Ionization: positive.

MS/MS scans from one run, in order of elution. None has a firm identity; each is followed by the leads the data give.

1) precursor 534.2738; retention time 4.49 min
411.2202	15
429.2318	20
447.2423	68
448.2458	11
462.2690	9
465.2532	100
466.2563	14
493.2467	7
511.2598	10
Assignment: Formula candidates: C25H44NO9S+ (score 0.10, explains 84%).

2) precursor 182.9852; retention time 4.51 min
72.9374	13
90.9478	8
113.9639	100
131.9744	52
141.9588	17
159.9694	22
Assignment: Likely inorganic or metal-containing ion.

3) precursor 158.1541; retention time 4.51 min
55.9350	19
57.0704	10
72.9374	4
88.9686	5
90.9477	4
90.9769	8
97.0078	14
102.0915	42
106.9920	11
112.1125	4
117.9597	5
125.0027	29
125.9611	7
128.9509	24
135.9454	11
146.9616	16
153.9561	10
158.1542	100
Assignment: Likely formula C9H19NO ([M+H]+, ion C9H20NO+).

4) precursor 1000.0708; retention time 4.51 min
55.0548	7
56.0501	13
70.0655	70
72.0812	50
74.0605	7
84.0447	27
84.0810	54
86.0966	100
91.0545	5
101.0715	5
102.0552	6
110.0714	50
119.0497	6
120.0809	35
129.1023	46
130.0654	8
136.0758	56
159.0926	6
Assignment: By mass alone: 136.0758 C8H10NO+, 130.0654 C9H8N+, 129.1023 C6H13N2O+, 120.0809 C8H10N+, 110.0714 C5H8N3+, 102.0552 C4H8NO2+, 91.0545 C7H7+, 86.0966 C5H12N+, 84.0810 C5H10N+, 84.0447 C4H6NO+, 74.0605 C3H8NO+, 72.0812 C4H10N+, 70.0655 C4H8N+. Commonly read as 136.0758 (tyrosine immonium), 120.0809 (phenylalanine immonium), 110.0714 (histidine immonium), though other structures fit.

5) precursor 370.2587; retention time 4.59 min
117.0699	33	C9H9+
131.0857	46	C10H11+
145.1013	26	C11H13+
163.0756	60	C10H11O2+
169.1011	28	C13H13+
171.1171	22	C13H15+
173.1327	89	C13H17+
183.1173	23	C14H15+
187.1482	33	C14H19+
215.1425	33
233.1540	100
257.1901	24	C18H25O+
271.2060	28	C19H27O+
281.1905	25	C20H25O+
299.2006	83	C20H27O2+
317.2104	53	C20H29O3+
335.2365	27
353.2477	39
Assignment: Ion formula C20H36NO5+; adduct and structure open. Likely class: Fatty Acyls.

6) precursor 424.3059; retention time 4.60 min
90.9767	23
145.1011	6	C11H13+
220.9352	18
235.1485	9
243.1380	9
245.1531	15
253.1584	14
271.1693	21
288.9216	6
297.1863	7
307.2418	14	C23H31+
317.2260	18
335.2370	43	C24H31O+
336.2406	9
353.2481	100	C24H33O2+
354.2521	14
371.2591	35	C24H35O3+
389.2688	25	C24H37O4+
Assignment: [M+NH4]+ of C24H38O5; best candidate, uncertain: 7-Ketodeoxycholic acid, CC(CCC(=O)O)C1CCC2C3C(=O)CC4CC(O)CCC4(C)C3CC(O)C12C. Likely class: Steroids and steroid derivatives.
Chance of each structure for C24H38O5 [M+NH4]+: 7-Ketodeoxycholic acid, CC(CCC(=O)O)C1CCC2C3C(=O)CC4CC(O)CCC4(C)C3CC(O)C12C: 0.65; none of these: 0.35

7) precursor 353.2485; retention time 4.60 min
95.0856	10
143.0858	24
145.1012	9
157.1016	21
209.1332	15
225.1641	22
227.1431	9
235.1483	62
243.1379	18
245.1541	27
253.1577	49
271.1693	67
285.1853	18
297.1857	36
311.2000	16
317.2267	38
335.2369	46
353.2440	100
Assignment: Mass differences fit 2 H2O to 317.2267, C4H8 to 297.1857, C5H8 to 285.1853. By mass alone: 157.1016 C12H13+, 145.1012 C11H13+, 143.0858 C11H11+, 95.0856 C7H11+.

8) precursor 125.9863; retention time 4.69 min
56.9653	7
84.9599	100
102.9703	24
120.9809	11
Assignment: Reads as calcium adduct ion (CaC3H4NO2+).

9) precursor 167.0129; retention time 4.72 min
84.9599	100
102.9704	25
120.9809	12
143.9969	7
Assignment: Likely inorganic or metal-containing ion.

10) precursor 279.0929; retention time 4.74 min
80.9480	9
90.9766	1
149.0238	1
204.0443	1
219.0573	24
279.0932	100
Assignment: Ion formula C18H16OP+; adduct and structure open.

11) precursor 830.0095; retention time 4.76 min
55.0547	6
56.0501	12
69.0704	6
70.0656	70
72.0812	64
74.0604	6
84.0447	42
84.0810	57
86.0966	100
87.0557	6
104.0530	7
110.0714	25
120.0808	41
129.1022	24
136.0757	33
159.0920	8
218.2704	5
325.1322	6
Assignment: By mass alone: 159.0920 C10H11N2+, 136.0757 C8H10NO+, 129.1022 C6H13N2O+, 120.0808 C8H10N+, 110.0714 C5H8N3+, 87.0557 C3H7N2O+, 86.0966 C5H12N+, 84.0810 C5H10N+, 84.0447 C4H6NO+, 74.0604 C3H8NO+, 72.0812 C4H10N+, 70.0656 C4H8N+, 55.0547 C4H7+. Commonly read as 136.0757 (tyrosine immonium), 120.0808 (phenylalanine immonium), 110.0714 (histidine immonium), though other structures fit.

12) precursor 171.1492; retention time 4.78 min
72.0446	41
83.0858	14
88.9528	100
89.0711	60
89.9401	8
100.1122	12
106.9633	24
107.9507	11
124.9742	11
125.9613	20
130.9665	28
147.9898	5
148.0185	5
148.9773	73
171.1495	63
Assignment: Likely formula C9H18N2O ([M+H]+, ion C9H19N2O+). Much of the strong signal is not assigned to this ion.

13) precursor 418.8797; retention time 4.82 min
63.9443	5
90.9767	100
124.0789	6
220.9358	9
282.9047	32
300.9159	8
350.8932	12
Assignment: Likely inorganic or metal-containing ion.

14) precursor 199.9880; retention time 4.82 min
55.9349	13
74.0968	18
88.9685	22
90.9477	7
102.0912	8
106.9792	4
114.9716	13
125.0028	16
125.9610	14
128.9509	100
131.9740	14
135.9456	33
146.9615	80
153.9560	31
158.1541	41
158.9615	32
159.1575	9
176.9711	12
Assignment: Likely inorganic or metal-containing ion.

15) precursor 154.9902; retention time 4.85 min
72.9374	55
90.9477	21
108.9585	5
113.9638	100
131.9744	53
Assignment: Likely inorganic or metal-containing ion.

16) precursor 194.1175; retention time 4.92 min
58.0657	18	C3H8N+
135.0442	52	C8H7O2+
194.1178	100	C11H16NO2+ precursor
Assignment: [M]+ of C11H16NO2; best candidate, uncertain: (4-carboxyphenyl)methyl-trimethylazanium, C[N+](C)(C)Cc1ccc(C(=O)O)cc1.
Chance of each structure for C11H16NO2 [M]+: (4-carboxyphenyl)methyl-trimethylazanium, C[N+](C)(C)Cc1ccc(C(=O)O)cc1: 0.58; (3-carboxyphenyl)methyl-trimethylazanium, C[N+](C)(C)Cc1cccc(C(=O)O)c1: 0.06; none of these: 0.36

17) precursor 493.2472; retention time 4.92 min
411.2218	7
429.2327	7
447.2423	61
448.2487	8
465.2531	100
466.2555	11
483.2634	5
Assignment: Mass differences fit CO to 465.2531, CH2O2 to 447.2423. Formula candidates: C24H37N4O5S+ (score 0.13, explains 62%).

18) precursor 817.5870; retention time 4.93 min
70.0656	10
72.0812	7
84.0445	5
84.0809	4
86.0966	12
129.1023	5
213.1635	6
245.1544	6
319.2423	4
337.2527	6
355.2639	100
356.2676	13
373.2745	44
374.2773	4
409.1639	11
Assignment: By mass alone: 86.0966 C5H12N+, 72.0812 C4H10N+, 70.0656 C4H8N+.

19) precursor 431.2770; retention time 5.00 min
69.0340	5	C4H5O+
84.1108	2
90.9770	24
105.0700	46	C8H9+
121.0650	14	C8H9O+
158.9641	16
200.0378	2
205.0749	2
226.9517	9
358.7499	3
431.2776	100	C24H40NaO5+ precursor
Assignment: Tentatively cholic acid, CC(CCC(=O)O)C1CCC2C3C(O)CC4CC(O)CCC4(C)C3CC(O)C12C or a related isomer (C24H40O5, [M+Na]+). This scan alone may not settle the call.
Chance of each structure for C24H40O5 [M+Na]+: cholic acid, CC(CCC(=O)O)C1CCC2C3C(O)CC4CC(O)CCC4(C)C3CC(O)C12C: 0.09; Muricholic acid, CC(CCC(=O)O)C1CCC2C3C(O)C(O)C4CC(O)CCC4(C)C3CCC12C: 0.07; 6a,12a-Dihydroxylithocholic acid, CC(CCC(=O)O)C1CCC2C3CC(O)C4CC(O)CCC4(C)C3CC(O)C12C: 0.06; 3alpha,11beta,12beta-Trihydroxy-5beta-cholan-24-oic Acid, CC(CCC(=O)O)C1CCC2C3CCC4CC(O)CCC4(C)C3C(O)C(O)C12C: 0.05; 1,3,12-Trihydroxycholan-24-oic acid, CC(CCC(=O)O)C1CCC2C3CCC4CC(O)CC(O)C4(C)C3CC(O)C12C: 0.04; none of these: 0.69

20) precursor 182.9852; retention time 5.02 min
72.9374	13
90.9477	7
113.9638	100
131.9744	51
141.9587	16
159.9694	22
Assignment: Likely inorganic or metal-containing ion.

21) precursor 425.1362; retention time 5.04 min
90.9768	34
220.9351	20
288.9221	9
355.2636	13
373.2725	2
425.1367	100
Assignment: Ion formula C22H26KO6+; adduct and structure open. This ion alone may not settle the call.

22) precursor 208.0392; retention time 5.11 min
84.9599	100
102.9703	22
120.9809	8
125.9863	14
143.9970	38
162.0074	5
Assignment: Reads as calcium adduct ion (CaC7H10N3O2+).

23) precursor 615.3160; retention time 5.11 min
202.0842	84	C10H13NNaO2+
306.6942	5
313.1529	100	C16H22N2NaO3+
325.1157	5	C16H18N2NaO4+
325.1523	26	C17H22N2NaO3+
399.2244	6	C18H31N4O6+
520.1984	5
536.7466	5
Assignment: Likely Urobilinogen, CCC1=C(C)C(Cc2[nH]c(Cc3[nH]c(CC4NC(=O)C(C)=C4CC)c(C)c3CCC(=O)O)c(CCC(=O)O)c2C)NC1=O (C33H44N4O6, [M+Na]+). Likely class: Tetrapyrroles and derivatives.
Chance of each structure for C33H44N4O6 [M+Na]+: Urobilinogen, CCC1=C(C)C(Cc2[nH]c(Cc3[nH]c(CC4NC(=O)C(C)=C4CC)c(C)c3CCC(=O)O)c(CCC(=O)O)c2C)NC1=O: 0.72; CCC1=C(C)C(Cc2[nH]c(Cc3[nH]c(CC4NC(=O)C(CC)=C4C)c(C)c3CCC(=O)O)c(CCC(=O)O)c2C)NC1=O: 0.08; none of these: 0.20

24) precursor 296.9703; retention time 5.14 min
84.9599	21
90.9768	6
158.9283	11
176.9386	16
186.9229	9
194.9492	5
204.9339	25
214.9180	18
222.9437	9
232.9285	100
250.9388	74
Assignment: Likely inorganic or metal-containing ion.

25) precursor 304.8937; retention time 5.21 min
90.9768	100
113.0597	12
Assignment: Likely inorganic or metal-containing ion.
